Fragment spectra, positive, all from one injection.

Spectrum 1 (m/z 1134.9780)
369.351 (0.23) = C27H45+
429.373 (0.23) = C29H49O2+
669.557 (0.04) = C42H78KO3+
687.568 (0.06) = C42H80KO4+
1099.938 (0.25) = C71H128KO5+ (H2O + NH3 lost)
1117.944 (0.87) = C71H130KO6+ (NH3 lost)
1134.973 (1.00) = precursor
Best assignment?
Best ion formula, uncertain: C71H133KNO6+. This ion alone may not settle the call. Confidence 0.72. RT 12.3 min.

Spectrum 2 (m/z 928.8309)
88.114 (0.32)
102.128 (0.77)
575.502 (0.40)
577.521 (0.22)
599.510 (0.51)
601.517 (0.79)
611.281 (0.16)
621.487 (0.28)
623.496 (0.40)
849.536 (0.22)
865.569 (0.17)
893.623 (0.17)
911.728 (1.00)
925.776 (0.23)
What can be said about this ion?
Ion formula C59H110NO6+; adduct and structure open. RT 10.1 min.

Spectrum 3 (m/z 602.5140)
88.113 (0.66) = C5H14N+
585.206 (0.04)
602.515 (1.00) = precursor
Which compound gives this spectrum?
Best ion formula, uncertain: C38H68NO4+. Confidence 0.59. RT 11.4 min.

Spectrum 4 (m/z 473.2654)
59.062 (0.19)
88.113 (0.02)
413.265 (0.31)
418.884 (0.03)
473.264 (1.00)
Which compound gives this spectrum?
Best ion formula, uncertain: C27H33N6O2+. RT 11.9 min.

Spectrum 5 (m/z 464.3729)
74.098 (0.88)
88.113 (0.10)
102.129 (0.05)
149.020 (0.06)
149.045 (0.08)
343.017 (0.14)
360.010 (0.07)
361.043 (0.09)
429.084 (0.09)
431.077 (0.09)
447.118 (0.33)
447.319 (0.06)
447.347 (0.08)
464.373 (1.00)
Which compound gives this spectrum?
Best ion formula, uncertain: C28H50NO4+. This scan alone may not settle the call. Some main peaks are unassigned, so the spectrum may be mixed. RT 11.5 min.

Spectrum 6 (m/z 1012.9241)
60.084 (0.01)
102.128 (0.17)
369.350 (0.05) = C27H45+
675.617 (0.01)
675.665 (0.01) = C45H87O3+
718.669 (0.01) = C46H88NO4+
845.532 (0.02)
905.629 (0.04)
952.837 (0.02)
995.623 (0.01)
995.703 (0.02)
995.750 (0.02)
995.811 (0.03)
1012.923 (1.00) = precursor
Best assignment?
Best ion formula, uncertain: C65H122NO6+. Confidence 0.66. RT 10.8 min.

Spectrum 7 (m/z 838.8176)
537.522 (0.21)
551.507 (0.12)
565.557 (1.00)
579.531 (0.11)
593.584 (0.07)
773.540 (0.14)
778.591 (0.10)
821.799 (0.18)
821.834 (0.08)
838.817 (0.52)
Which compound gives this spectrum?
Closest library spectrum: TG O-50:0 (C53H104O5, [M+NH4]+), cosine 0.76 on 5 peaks; too weak to name it. RT 11.3 min.

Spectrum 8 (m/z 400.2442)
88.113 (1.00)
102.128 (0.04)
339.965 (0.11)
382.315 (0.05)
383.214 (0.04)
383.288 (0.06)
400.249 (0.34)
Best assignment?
By mass alone: 88.113 C5H14N+. Ranked ion formulas (unconfirmed): C19H34N3O6+ (score 0.46, explains 37%). RT 15.1 min.

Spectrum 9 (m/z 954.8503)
88.114 (0.01)
102.128 (0.15)
295.227 (0.01) = C18H31O3+
369.353 (0.04) = C27H45+
383.371 (0.01)
600.492 (0.01)
650.579 (0.01)
660.626 (0.01) = C43H82NO3+
663.589 (0.01) = C42H79O5+
919.814 (0.02) = C61H107O5+ (H2O + NH3 lost)
937.741 (0.06)
954.839 (1.00) = precursor
What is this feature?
Best ion formula, uncertain: C61H112NO6+. This scan alone may not settle the call. Confidence 0.76. RT 10.1 min.

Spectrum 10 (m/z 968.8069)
369.351 (1.00) = C27H45+
583.437 (0.23) = C37H59O5+
951.778 (0.55) = C64H103O5+ (NH3 lost)
968.812 (0.88) = precursor
What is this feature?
Best ion formula, uncertain: C64H106NO5+. Confidence 0.56. RT 11.2 min.

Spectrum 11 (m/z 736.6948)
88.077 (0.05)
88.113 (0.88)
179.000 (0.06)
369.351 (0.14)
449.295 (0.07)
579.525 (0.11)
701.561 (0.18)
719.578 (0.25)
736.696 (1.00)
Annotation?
Best ion formula, uncertain: C50H90NO2+. This scan alone may not settle the call. RT 10.8 min.

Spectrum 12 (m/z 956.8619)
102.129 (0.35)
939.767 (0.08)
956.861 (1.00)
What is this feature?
Best ion formula, uncertain: C61H114NO6+. This scan alone may not settle the call. RT 10.3 min.

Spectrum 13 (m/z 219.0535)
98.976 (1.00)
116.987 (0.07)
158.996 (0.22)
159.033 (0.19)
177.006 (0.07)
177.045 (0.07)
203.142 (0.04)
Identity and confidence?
Reads as metal adduct ion. Confidence 0.60. RT 11.5 min.

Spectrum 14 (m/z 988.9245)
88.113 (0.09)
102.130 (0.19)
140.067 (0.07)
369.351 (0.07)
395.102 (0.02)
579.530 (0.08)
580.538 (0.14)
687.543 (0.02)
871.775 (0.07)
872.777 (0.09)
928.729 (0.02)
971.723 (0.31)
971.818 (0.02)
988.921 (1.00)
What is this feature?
Best ion formula, uncertain: C63H122NO6+. This scan alone may not settle the call. RT 10.9 min.

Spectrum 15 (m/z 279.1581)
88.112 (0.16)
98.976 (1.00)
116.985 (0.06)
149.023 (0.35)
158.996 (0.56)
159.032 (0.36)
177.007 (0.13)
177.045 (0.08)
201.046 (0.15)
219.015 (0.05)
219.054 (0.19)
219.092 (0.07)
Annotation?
Likely calcium adduct ion: CaC10H27N2O4+. Confidence 0.73. RT 11.6 min.

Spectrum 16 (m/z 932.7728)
264.264 (0.02)
369.349 (0.05)
383.367 (0.13) = C28H47+
587.512 (0.03)
599.498 (0.02)
610.591 (0.03) = C42H76NO+
611.505 (0.04) = C40H67O4+
628.599 (0.31)
914.833 (0.05)
915.741 (0.02) = C60H99O6+ (NH3 lost)
915.772 (0.02)
925.726 (0.12)
925.758 (0.03)
932.775 (1.00) = precursor
Which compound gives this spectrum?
Best ion formula, uncertain: C60H102NO6+. RT 10.1 min.

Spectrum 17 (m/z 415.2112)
103.140 (0.05)
119.086 (0.73) = C9H11+
135.086 (0.05)
151.078 (0.11)
303.091 (0.10)
415.211 (1.00) = precursor
Identity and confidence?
Best ion formula, uncertain: C24H31O6+. Confidence 0.86. RT 11.4 min.

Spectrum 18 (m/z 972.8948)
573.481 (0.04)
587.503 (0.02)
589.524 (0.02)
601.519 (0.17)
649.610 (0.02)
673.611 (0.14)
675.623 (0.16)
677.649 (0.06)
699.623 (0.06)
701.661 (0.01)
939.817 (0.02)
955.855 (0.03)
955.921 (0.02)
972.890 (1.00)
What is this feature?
Ion formula C62H118NO6+; adduct and structure open. This scan alone may not settle the call. RT 11.3 min.

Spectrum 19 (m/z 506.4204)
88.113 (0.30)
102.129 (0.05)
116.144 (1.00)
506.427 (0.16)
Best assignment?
By mass alone: 116.144 C7H18N+. Ranked ion formulas (unconfirmed): C31H56NO4+ (score 0.59, explains 49%). RT 11.7 min.

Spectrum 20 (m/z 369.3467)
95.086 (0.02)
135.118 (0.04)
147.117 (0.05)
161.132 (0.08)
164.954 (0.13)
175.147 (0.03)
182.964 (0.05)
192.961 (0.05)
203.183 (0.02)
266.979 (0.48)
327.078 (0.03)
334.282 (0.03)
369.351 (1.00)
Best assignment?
By mass alone: 161.132 C12H17+, 147.117 C11H15+, 135.118 C10H15+, 95.086 C7H11+. RT 14.5 min.

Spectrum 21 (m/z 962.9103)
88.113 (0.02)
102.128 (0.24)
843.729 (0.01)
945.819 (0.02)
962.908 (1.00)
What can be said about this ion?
Best ion formula, uncertain: C61H120NO6+. This scan alone may not settle the call. Confidence 0.71. RT 10.9 min.

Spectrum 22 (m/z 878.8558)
551.530 (0.15)
563.500 (0.18)
577.523 (0.53)
577.556 (0.21) = C38H73O3+
578.527 (0.34)
579.534 (0.42) = C37H71O4+
579.572 (1.00) = C38H75O3+
591.527 (0.08)
593.593 (0.14)
604.531 (0.20)
605.539 (0.50)
605.586 (0.63) = C40H77O3+
619.609 (0.33)
861.815 (0.18)
What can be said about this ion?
Best ion formula, uncertain: C56H112NO5+. RT 11.4 min.

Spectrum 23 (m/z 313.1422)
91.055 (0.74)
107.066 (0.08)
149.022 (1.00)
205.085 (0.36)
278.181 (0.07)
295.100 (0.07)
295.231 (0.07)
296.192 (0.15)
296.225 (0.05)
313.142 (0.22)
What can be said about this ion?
Best ion formula, uncertain: C19H21O4+. This scan alone may not settle the call. RT 11.7 min.

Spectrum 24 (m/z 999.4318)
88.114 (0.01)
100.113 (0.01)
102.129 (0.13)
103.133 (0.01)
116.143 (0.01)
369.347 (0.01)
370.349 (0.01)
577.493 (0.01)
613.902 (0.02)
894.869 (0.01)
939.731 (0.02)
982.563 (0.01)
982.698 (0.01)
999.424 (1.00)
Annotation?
By mass alone: 116.143 C7H18N+, 100.113 C6H14N+. RT 10.5 min.

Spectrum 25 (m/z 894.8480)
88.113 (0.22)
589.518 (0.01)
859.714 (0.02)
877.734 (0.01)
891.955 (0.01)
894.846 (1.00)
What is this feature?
Best ion formula, uncertain: C56H112NO6+. Confidence 0.87. RT 10.6 min.

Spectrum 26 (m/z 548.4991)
102.127 (0.05)
107.050 (0.17) = C7H7O+
149.059 (0.41) = C9H9O2+
163.111 (0.04) = C11H15O+
167.070 (0.21) = C9H11O3+
219.172 (0.05)
419.352 (0.84) = C27H47O3+ (C8H19N lost)
451.365 (0.05)
468.397 (0.10)
475.415 (1.00) = C31H55O3+ (C4H11N lost)
531.404 (0.27)
531.474 (0.15) = C35H63O3+ (NH3 lost)
548.506 (0.89) = precursor
What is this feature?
Likely Irganox 1076, CCCCCCCCCCCCCCCCCCOC(=O)CCc1cc(C(C)(C)C)c(O)c(C(C)(C)C)c1 or a close isomer (C35H62O3, [M+NH4]+). Likely class: Fatty Acyls. Confidence 0.85. RT 11.3 min.
Candidates for C35H62O3 [M+NH4]+, with the chance of each: 38% Irganox 1076, CCCCCCCCCCCCCCCCCCOC(=O)CCc1cc(C(C)(C)C)c(O)c(C(C)(C)C)c1; 3% octadecyl 3-(2,3-ditert-butyl-4-hydroxyphenyl)propanoate, CCCCCCCCCCCCCCCCCCOC(=O)CCc1ccc(O)c(C(C)(C)C)c1C(C)(C)C; 59% not listed

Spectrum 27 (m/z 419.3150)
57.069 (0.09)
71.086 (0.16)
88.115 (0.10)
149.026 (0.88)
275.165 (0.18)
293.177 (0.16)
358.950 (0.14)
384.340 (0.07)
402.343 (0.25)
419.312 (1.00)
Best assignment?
By mass alone: 71.086 C5H11+, 57.069 C4H9+. RT 11.5 min.

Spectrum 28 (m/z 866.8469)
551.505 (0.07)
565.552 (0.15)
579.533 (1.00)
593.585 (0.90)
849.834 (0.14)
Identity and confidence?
Best ion formula, uncertain: C55H112NO5+. This scan alone may not settle the call. RT 11.5 min.

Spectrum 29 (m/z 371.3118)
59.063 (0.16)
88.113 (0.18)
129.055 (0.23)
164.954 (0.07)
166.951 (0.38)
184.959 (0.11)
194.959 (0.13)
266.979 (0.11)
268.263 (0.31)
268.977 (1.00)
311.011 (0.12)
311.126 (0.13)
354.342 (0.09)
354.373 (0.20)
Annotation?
By mass alone: 129.055 C6H9O3+. RT 15.2 min.

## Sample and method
Study design: Plasma metabolomics of high and low capacity running rats fed ad libitum or calorie restricted (40%) for one year. Animals were sampled fed or fasted. The aim is to link caloric restriction effects to intrinsic oxidative capacity.
This injection: run type: pooled QC; method: reversed phase LC-QTOF
Title: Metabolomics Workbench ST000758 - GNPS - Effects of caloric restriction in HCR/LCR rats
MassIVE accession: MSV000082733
